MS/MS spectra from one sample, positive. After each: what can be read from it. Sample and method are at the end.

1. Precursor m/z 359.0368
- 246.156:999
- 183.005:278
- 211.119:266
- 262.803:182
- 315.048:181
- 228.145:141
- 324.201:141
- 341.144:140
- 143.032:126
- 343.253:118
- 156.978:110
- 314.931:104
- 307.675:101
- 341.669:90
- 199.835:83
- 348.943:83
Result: Precursor loses CO2 to 315.048, C6H8O6 to 183.005. No formula scored well. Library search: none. Eluted at 107 s.

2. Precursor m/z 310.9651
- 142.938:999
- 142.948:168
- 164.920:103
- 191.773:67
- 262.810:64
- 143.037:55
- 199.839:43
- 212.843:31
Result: Likely inorganic or metal-containing ion. Confidence 0.65. Eluted at 64 s.

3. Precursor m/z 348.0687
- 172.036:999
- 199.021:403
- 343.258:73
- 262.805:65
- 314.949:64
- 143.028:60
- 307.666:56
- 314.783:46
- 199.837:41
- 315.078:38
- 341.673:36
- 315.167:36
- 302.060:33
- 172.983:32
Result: Precursor loses C6H8O6 to 172.036. Formula candidates: C14H15NNaO8+ (38% of fragment height). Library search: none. Eluted at 86 s.

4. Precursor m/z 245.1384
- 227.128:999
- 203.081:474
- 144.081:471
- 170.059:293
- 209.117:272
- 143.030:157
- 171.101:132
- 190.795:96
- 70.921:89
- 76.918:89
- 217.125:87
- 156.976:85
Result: Ion formula C12H21O5+; adduct and structure open. This ion alone may not settle the call. Eluted at 361 s.

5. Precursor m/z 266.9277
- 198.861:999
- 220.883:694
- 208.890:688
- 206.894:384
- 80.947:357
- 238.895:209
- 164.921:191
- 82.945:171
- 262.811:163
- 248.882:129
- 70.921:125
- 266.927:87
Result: Likely inorganic or metal-containing ion. Confidence 0.65. Eluted at 55 s.

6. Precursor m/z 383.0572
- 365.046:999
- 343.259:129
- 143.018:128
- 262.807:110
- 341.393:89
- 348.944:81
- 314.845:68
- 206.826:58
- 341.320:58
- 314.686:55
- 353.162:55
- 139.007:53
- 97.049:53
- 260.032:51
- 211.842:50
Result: Precursor loses H2O to 365.046. Formula candidates: C14H16NaO11+ (33% of fragment height). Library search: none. Eluted at 92 s.

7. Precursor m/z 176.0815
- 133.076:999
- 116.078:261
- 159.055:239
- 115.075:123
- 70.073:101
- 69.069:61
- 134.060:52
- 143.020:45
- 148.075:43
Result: Best ion formula, uncertain: C8H15O2S+. The selected precursor is its M+1 isotope peak. Eluted at 275 s.

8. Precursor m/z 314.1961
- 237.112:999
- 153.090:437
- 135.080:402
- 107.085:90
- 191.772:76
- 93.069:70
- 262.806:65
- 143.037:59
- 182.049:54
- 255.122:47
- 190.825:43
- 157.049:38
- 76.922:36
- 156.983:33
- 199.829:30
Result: Best ion formula, uncertain: C16H28NO5+. Confidence 0.79. Eluted at 262 s.
Annotated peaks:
- 255.122: C13H19O5+
- 237.112: C13H17O4+
- 153.090: C9H13O2+
- 135.080: C9H11O+
- 107.085: C8H11+
- 93.069: C7H9+

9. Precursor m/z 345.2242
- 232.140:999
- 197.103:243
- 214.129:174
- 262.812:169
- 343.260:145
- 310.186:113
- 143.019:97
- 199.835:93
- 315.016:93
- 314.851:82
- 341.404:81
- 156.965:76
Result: Precursor loses H2O + NH3 to 310.186. No formula scored well. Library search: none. Eluted at 91 s.

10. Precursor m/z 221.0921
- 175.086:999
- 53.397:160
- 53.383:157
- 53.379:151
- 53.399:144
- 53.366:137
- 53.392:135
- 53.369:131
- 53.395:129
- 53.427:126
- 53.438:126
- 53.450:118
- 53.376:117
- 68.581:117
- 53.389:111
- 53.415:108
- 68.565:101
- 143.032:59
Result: Ion formula C11H13N2O3+; adduct and structure open. A better scan would help confirm this. Much of the strong signal is not assigned to this ion. Eluted at 139 s.

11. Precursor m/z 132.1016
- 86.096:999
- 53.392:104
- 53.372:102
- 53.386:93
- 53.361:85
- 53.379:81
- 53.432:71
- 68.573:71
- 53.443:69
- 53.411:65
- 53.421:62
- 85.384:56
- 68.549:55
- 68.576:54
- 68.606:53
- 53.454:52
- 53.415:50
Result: Likely formula C6H13NO2 ([M+H]+, ion C6H14NO2+). A better scan would help confirm this. Confidence 0.88. Eluted at 82 s.
Possible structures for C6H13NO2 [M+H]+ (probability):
- 0.27 Isoleucine, CCC(C)C(N)C(=O)O
- 0.05 Leucine, CC(C)CC(N)C(=O)O
- 0.68 other
Annotated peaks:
- 86.096: C5H12N+

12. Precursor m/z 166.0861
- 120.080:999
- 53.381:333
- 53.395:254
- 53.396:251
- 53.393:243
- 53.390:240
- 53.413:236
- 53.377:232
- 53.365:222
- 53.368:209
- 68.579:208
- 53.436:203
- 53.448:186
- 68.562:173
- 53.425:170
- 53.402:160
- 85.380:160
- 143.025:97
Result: Ion formula C9H12NO2+; adduct and structure open. A better scan would help confirm this. Much of the strong signal is not assigned to this ion. Eluted at 134 s.

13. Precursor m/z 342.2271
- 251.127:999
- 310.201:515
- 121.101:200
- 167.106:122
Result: Ion formula C18H32NO5+; adduct and structure open. A better scan would help confirm this. Much of the strong signal is not assigned to this ion. Eluted at 351 s.

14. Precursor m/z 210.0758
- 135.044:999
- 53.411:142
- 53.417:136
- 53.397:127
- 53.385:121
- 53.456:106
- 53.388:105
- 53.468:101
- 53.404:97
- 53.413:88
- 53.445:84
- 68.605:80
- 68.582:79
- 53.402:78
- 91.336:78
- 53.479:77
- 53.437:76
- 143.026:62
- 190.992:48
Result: Ion formula C10H12NO4+; adduct and structure open. Confidence 0.98. Eluted at 323 s.
Annotated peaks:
- 135.044: C8H7O2+

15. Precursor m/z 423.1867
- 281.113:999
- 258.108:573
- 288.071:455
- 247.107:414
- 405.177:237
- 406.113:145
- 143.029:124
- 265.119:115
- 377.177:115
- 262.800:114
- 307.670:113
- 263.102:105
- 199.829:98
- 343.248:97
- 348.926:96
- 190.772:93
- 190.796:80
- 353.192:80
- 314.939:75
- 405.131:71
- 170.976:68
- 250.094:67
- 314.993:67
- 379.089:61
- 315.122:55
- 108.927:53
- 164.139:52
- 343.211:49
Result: Best ion formula, uncertain: C19H27N4O7+. Confidence 0.57. Eluted at 267 s.
Annotated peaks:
- 405.177: C19H25N4O6+
- 281.113: C13H17N2O5+
- 265.119: C13H17N2O4+
- 263.102: C13H15N2O4+
- 258.108: C10H16N3O5+
- 247.107: C13H15N2O3+
- 164.139: C6H18N3O2+

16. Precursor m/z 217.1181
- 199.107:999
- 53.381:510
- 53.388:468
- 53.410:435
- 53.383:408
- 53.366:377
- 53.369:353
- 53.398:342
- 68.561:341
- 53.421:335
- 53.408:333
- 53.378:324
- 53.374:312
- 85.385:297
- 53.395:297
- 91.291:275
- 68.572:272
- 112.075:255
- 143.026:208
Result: Likely formula C9H16N2O4 ([M+H]+, ion C9H17N2O4+). Much of the strong signal is not assigned to this ion. Eluted at 112 s.

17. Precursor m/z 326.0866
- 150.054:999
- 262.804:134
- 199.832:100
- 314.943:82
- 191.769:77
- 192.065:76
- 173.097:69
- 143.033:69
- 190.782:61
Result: Best ion formula, uncertain: C14H16NO8+. Confidence 0.78. Eluted at 136 s.
Possible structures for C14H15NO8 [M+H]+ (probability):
- 0.12 Dihyroxy-1H-indole glucuronide I, O=C(O)C1OC(Oc2cc3[nH]ccc3cc2O)C(O)C(O)C1O
- 0.88 other
Annotated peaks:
- 192.065: C10H10NO3+
- 150.054: C8H8NO2+

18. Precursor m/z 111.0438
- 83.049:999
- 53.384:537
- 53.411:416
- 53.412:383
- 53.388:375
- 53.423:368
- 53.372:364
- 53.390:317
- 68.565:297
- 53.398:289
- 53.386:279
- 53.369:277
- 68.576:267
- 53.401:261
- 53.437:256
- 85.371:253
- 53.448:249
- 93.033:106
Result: Likely formula C6H6O2 ([M+H]+, ion C6H7O2+). Much of the strong signal is not assigned to this ion. Eluted at 188 s.

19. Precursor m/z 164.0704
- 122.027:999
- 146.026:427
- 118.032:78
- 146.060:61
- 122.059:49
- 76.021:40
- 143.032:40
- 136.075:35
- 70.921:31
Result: Ion formula C9H10NO2+; adduct and structure open. A better scan would help confirm this. Much of the strong signal is not assigned to this ion. Eluted at 308 s.

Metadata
Organism or sample type: Homo sapiens
MS platform: LTQ Orbitrap
Study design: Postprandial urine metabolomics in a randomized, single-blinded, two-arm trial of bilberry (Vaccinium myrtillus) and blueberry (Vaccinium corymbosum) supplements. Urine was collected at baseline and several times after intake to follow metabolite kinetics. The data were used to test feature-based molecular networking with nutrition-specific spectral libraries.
Sample: material: urine; method: positive ionization, DDA, LTQ Orbitrap; treatment: blueberry (Vaccinium corymbosum) supplement; time: 24 h
Study: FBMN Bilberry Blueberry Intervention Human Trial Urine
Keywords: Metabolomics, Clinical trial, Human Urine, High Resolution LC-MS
